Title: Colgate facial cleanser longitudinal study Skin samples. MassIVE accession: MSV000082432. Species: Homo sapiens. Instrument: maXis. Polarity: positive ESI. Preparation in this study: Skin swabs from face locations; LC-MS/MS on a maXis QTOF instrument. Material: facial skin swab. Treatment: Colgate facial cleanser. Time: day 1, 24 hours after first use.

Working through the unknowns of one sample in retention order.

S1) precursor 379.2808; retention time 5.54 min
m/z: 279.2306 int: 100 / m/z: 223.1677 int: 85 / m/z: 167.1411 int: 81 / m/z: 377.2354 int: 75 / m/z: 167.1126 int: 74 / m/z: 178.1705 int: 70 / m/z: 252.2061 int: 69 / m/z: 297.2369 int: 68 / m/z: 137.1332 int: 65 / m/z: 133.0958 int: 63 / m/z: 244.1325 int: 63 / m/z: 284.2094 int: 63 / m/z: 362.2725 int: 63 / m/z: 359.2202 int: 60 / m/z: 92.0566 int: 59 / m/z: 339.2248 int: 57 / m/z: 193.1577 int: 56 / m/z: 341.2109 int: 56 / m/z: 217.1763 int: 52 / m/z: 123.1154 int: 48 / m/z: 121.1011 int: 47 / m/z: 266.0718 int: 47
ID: Tentative composition C23H39O4+. A better scan would help confirm this.

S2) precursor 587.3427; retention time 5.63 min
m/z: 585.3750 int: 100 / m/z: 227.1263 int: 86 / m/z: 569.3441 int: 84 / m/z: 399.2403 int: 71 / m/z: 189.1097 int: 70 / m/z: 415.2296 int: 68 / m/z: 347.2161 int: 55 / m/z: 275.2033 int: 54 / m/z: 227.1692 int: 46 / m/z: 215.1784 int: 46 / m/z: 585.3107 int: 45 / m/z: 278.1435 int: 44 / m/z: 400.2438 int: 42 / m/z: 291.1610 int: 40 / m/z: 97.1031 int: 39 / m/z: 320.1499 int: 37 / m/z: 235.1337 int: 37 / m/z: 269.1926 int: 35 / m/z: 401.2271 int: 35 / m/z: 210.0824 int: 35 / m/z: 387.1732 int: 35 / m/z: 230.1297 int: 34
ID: Tentative composition C30H51O11+. A better scan would help confirm this.

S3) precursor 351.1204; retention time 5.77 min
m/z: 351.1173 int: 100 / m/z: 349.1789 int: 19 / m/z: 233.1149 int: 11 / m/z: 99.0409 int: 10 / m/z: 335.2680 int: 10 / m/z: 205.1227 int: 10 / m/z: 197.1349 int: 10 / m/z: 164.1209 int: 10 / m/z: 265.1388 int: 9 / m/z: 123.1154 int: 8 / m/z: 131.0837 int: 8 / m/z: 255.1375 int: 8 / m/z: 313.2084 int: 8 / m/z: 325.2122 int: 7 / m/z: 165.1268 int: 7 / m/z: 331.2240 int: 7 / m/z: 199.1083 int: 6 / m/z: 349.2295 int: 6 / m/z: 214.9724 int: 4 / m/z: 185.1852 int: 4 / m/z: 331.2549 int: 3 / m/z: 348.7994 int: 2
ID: Tentative composition C19H20NaO5+. Another ion of the same compound would help confirm this.

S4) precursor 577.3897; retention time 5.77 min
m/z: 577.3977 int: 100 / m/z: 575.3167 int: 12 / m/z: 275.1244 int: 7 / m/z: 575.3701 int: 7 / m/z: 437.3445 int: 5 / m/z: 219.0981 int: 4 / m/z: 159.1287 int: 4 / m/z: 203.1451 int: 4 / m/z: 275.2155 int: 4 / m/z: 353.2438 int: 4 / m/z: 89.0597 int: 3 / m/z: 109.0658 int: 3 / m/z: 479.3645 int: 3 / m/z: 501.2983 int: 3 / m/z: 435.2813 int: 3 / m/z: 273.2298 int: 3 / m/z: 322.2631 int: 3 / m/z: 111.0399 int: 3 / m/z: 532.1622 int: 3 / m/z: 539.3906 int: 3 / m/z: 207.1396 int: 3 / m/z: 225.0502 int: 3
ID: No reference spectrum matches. No confident formula. Small ions: 109.0658 C7H9O+, 89.0597 C4H9O2+. Often a marker: 89.0597 (polyethylene glycol unit); isomers are possible.

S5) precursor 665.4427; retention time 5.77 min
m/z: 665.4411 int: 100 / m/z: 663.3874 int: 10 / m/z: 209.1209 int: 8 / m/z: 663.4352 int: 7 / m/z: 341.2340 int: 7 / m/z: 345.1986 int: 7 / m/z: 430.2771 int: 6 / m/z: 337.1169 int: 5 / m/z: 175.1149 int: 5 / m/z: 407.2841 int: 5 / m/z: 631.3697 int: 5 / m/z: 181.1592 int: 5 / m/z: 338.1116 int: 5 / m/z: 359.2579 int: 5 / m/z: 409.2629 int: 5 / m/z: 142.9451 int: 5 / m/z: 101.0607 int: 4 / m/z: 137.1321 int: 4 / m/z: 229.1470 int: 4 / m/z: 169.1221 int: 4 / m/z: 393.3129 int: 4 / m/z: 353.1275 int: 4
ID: Tentative composition C32H66NaO12+. Another ion of the same compound would help confirm this.

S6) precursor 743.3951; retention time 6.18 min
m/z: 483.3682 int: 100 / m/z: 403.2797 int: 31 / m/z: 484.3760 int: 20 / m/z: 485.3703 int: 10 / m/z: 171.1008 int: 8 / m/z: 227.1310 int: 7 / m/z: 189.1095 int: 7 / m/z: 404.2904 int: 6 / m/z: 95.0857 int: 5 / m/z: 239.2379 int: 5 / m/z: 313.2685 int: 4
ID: A weak lead: PI 25:1;O2, C34H63O15P, [M+H]+.
Annotated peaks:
  483.3682 = C28H51O6+
  239.2379 = C16H31O+
  171.1008 = C9H15O3+
  95.0857 = C7H11+

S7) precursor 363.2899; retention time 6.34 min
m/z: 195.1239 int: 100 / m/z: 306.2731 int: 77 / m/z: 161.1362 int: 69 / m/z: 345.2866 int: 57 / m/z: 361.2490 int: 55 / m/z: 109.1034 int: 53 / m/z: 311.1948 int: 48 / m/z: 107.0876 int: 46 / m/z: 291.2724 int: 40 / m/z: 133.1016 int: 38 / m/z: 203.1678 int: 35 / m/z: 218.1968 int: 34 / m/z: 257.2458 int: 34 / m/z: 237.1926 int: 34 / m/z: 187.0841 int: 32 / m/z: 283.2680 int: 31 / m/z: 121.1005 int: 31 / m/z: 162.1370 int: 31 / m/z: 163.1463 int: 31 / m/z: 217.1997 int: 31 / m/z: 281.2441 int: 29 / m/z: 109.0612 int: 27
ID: Tentative composition C23H39O3+. A better scan would help confirm this. Some main peaks are unassigned, so the spectrum may be mixed.

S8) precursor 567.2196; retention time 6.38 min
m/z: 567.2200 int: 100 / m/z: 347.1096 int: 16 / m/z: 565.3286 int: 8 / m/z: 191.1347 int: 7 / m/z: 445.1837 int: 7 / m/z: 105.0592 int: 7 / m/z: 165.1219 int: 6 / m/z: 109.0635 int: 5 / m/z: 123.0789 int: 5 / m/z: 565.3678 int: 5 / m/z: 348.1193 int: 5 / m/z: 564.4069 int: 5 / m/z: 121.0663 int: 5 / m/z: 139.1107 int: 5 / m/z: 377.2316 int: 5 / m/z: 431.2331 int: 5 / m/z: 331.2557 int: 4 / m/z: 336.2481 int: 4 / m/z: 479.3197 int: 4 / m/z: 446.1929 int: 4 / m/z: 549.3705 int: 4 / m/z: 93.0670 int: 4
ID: Tentative composition C29H36NaO10+. A better scan would help confirm this.

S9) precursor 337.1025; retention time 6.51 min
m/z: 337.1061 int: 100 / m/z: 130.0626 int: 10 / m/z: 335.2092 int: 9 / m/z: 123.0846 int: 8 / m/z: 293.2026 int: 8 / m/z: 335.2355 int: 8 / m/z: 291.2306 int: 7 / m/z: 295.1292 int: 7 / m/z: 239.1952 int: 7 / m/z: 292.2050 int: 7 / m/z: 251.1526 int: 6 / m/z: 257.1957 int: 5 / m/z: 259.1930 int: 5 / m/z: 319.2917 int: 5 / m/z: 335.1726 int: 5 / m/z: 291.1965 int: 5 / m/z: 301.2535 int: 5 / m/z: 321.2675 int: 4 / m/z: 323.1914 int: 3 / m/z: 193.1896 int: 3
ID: Ion formula C18H18NaO5+; adduct and structure open. Another ion of the same compound would help confirm this.

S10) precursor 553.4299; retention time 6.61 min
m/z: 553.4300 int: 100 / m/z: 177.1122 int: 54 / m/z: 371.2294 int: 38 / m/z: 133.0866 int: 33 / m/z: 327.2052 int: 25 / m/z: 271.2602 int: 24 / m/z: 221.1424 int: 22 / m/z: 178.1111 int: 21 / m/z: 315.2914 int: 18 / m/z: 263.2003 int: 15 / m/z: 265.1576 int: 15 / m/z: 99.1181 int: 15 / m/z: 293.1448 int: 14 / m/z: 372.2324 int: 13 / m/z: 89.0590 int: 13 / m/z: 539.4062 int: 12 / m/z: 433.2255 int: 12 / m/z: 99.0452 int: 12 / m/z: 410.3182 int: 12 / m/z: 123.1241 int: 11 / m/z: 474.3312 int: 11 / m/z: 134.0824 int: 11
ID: Tentative composition C29H61O9+.

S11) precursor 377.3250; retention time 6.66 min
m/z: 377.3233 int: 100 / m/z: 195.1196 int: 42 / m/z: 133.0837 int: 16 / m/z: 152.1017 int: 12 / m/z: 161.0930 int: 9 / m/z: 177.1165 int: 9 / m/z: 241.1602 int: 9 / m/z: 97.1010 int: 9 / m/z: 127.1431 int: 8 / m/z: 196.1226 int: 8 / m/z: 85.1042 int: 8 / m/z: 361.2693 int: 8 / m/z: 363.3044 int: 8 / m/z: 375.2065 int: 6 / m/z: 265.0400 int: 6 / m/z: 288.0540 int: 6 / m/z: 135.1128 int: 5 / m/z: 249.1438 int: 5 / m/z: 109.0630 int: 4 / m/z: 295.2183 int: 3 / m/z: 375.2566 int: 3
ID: Ion C21H45O5+, likely [M+H]+ of C21H44O5; structure open.

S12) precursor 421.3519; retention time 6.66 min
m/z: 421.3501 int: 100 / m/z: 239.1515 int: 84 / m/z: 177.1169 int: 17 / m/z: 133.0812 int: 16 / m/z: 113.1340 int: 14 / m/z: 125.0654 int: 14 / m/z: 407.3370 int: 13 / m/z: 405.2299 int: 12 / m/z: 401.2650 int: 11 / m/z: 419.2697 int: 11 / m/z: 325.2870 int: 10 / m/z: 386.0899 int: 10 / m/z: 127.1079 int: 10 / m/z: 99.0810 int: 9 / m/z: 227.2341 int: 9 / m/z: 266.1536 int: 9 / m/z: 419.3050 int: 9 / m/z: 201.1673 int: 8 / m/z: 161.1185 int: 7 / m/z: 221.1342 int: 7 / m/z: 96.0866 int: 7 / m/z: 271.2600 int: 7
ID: Ion formula C23H49O6+; adduct and structure open. A better scan would help confirm this. Some main peaks are unassigned, so the spectrum may be mixed.

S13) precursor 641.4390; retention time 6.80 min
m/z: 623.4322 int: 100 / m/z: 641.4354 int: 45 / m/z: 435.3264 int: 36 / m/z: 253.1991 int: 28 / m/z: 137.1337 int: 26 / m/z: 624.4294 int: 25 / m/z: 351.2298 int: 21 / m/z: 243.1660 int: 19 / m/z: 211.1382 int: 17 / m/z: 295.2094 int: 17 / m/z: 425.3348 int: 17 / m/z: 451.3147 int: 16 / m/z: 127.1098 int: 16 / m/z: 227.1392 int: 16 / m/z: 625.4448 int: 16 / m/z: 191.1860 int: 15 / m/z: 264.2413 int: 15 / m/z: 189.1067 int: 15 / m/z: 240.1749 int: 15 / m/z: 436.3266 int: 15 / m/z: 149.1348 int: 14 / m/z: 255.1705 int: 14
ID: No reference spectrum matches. No confident formula. Neutral losses: H2O to 623.4322.

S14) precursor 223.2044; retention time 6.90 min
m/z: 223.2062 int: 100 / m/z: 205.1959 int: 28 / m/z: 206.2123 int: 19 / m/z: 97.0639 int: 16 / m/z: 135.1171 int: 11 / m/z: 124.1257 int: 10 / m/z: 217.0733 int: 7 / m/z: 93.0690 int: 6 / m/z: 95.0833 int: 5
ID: Ion C15H27O+, likely [M+H]+ of C15H26O; structure open.
Annotated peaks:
  223.2062 = precursor
  205.1959 = C15H25+ (H2O lost)
  135.1171 = C10H15+ (C5H12O lost)
  97.0639 = C6H9O+
  93.0690 = C7H9+
Ranked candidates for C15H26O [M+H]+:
  Guaiol(-), CC1CCC(C(C)(C)O)CC2=C1CCC2C (34%)
  none of these (66%)

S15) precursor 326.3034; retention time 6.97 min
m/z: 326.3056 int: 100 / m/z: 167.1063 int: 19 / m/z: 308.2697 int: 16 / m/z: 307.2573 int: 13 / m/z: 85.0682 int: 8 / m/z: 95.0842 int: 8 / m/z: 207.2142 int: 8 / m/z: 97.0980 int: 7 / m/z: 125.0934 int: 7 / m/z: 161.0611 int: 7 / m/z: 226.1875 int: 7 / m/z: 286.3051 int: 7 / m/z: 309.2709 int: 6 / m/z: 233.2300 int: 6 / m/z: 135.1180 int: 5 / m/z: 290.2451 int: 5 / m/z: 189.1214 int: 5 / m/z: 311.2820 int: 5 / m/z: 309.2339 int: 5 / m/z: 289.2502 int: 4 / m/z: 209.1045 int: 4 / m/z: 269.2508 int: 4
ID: Tentative composition C20H40NO2+.

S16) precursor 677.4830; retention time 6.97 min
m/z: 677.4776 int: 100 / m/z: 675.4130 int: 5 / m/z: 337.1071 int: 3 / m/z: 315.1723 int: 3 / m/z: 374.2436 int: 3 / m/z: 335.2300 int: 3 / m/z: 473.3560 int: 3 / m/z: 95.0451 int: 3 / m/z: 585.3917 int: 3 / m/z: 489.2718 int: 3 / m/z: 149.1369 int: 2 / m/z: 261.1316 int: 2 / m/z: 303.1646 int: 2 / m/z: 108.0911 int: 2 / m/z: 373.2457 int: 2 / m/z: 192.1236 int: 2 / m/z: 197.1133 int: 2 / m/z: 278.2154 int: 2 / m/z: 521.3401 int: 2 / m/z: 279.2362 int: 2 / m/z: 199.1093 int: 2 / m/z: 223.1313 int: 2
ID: Tentative composition C34H70NaO11+. Another ion of the same compound would help confirm this.

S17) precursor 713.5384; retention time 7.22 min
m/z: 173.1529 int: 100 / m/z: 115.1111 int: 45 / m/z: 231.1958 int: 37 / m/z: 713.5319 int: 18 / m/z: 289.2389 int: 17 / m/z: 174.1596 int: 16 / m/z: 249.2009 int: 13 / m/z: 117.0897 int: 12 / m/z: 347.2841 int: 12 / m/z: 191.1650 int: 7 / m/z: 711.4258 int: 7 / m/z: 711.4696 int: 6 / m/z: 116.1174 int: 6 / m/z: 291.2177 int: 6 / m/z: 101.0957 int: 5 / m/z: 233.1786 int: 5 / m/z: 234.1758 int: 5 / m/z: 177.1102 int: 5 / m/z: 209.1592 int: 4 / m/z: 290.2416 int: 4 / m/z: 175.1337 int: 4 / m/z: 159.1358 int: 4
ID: Ion C37H77O12+, likely [M+H]+ of C37H76O12; structure open. Class: Organooxygen compounds.
Annotated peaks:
  713.5319 = precursor
  291.2177 = C15H31O5+
  289.2389 = C16H33O4+
  231.1958 = C13H27O3+
  191.1650 = C10H23O3+
  175.1337 = C9H19O3+
  173.1529 = C10H21O2+
  117.0897 = C6H13O2+
  115.1111 = C7H15O+
  101.0957 = C6H13O+
Ranked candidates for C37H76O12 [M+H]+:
  CCCCOCC(C)OCC(C)OCC(C)OCC(C)OCC(C)OCC(C)OCC(C)OCC(C)OCC(C)OCC(C)OCC(C)O (22%)
  CCCCOC(C)COC(C)COC(C)COC(C)COC(C)COC(C)COC(C)COC(C)COC(C)COC(C)COC(C)CO (15%)
  CCCCOCCCOCCCOCCCOCCCOCCCOCCCOCCCOCCCOCCCOCCCOCCCO (3%)
  none of these (60%)

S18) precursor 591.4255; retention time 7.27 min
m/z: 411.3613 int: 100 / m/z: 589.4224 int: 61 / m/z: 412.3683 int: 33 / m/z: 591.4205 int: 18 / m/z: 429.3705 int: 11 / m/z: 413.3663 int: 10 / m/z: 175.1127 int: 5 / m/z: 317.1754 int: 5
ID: Ion C35H59O7+, likely [M+H]+ of C35H58O7; structure open.
Annotated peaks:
  591.4205 = precursor
  429.3705 = C29H49O2+
  411.3613 = C29H47O+
  317.1754 = C19H25O4+
  175.1127 = C12H15O+
Ranked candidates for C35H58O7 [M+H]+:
  CCC(CCC(C)C1CCC2C3C(=O)C=C4CC(OC5OC(CO)C(O)C(O)C5O)CCC4(C)C3CCC12C)C(C)C (47%)
  none of these (53%)

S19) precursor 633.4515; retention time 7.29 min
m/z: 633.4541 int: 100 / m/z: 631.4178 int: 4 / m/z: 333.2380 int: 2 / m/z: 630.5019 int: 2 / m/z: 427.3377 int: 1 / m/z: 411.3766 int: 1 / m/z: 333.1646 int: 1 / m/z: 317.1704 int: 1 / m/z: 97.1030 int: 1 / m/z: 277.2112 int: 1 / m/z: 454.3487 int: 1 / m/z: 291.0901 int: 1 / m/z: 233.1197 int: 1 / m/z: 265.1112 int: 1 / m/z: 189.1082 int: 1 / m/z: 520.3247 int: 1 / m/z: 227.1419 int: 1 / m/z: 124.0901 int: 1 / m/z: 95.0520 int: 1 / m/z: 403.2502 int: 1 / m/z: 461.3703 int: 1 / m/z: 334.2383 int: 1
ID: Tentative composition C32H66NaO10+. Another ion of the same compound would help confirm this.

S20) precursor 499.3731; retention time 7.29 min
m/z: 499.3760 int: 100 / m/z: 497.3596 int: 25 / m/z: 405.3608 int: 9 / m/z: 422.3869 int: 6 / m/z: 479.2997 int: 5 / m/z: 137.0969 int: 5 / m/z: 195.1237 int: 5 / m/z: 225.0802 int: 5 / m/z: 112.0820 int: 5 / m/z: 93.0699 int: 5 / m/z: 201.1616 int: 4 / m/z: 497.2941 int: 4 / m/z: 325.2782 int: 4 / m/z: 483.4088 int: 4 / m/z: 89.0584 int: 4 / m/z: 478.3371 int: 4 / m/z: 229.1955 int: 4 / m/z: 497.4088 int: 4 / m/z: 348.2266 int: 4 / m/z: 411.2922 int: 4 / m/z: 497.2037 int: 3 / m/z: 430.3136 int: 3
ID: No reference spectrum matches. Formula candidates: C27H51N2O6+ (55% of fragment height). Small ions: 137.0969 C9H13O+, 93.0699 C7H9+, 89.0584 C4H9O2+. Often a marker: 89.0584 (polyethylene glycol unit); isomers are possible.

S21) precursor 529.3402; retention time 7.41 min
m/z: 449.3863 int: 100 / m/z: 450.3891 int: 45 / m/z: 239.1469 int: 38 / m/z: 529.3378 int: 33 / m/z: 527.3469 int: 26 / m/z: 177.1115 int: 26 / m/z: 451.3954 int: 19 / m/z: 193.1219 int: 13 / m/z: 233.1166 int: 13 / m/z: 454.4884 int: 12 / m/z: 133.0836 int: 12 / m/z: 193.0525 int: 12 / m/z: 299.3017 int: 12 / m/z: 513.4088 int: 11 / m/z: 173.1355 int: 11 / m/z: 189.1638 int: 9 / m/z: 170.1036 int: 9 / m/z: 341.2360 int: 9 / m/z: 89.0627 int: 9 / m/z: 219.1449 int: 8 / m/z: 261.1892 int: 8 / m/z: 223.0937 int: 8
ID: Ion C25H53O9S+, likely [M+H]+ of C25H52O9S; structure open. Class: Organic sulfuric acids and derivatives. A better scan would help confirm this.
Annotated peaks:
  529.3378 = precursor
  449.3863 = C25H53O6+ (SO3 lost)
  261.1892 = C14H29O2S+
  233.1166 = C14H17O3+
  193.1219 = C12H17O2+
  193.0525 = C7H13O4S+
  189.1638 = C14H21+
  177.1115 = C8H17O4+
  173.1355 = C10H21S+
Ranked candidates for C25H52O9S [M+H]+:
  CCCCCCCCCCCCCCCOCCOCCOCCOCCOCCOS(=O)(=O)O (38%)
  none of these (62%)

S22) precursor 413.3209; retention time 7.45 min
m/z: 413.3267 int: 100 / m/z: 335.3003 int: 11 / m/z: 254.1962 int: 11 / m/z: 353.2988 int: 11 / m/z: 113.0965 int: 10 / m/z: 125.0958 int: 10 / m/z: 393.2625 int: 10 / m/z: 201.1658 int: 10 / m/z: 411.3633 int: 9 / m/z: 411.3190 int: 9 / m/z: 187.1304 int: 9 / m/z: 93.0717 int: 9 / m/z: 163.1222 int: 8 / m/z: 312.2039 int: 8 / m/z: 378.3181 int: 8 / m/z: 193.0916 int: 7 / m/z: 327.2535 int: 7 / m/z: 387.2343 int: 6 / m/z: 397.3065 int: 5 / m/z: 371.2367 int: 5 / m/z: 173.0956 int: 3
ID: Ion formula C22H46NaO5+; adduct and structure open. Another ion of the same compound would help confirm this.
